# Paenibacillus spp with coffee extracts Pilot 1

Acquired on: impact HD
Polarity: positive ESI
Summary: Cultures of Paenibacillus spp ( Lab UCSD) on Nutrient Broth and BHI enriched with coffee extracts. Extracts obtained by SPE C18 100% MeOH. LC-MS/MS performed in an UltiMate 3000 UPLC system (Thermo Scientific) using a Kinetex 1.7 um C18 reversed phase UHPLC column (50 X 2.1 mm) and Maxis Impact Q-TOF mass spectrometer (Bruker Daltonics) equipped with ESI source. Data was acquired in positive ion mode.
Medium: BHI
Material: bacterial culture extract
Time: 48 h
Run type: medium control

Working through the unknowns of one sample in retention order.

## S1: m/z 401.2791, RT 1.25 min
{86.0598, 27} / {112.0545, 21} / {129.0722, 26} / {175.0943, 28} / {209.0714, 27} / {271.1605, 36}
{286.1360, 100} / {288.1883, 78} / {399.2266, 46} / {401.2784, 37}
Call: Fragments with one fitting formula: 86.0598 C4H8NO+. No formula scored well. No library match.

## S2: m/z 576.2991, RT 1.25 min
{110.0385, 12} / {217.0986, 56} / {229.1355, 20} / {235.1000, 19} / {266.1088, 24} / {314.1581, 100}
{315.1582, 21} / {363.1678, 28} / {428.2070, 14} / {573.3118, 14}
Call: No formula scored well. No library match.

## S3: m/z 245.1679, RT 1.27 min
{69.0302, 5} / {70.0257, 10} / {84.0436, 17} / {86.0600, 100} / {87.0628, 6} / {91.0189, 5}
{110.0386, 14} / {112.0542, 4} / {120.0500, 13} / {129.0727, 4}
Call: Fragments with one fitting formula: 86.0600 C4H8NO+, 84.0436 C4H6NO+. No formula scored well. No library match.

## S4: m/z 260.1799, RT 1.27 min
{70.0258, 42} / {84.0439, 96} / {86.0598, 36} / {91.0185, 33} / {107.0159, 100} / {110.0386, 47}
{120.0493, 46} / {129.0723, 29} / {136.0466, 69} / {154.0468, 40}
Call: Fragments with one fitting formula: 86.0598 C4H8NO+, 84.0439 C4H6NO+. No formula scored well. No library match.

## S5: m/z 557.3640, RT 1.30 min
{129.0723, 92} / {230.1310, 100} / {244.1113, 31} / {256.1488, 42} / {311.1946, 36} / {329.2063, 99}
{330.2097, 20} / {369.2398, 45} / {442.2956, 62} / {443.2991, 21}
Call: No formula scored well. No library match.

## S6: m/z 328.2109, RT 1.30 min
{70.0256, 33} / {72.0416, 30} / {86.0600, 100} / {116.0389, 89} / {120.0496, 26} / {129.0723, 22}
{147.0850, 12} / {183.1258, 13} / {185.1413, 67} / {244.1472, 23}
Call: Fragments with one fitting formula: 86.0600 C4H8NO+. No formula scored well. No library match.

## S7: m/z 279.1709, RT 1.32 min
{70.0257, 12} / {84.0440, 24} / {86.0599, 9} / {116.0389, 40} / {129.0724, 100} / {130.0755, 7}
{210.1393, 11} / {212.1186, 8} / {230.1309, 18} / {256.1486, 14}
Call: Fragments with one fitting formula: 86.0599 C4H8NO+, 84.0440 C4H6NO+. No formula scored well. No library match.

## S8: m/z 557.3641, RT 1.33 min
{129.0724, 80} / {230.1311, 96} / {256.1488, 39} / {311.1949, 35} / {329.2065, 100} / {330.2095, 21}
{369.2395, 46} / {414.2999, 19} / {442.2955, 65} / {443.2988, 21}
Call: No formula scored well. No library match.
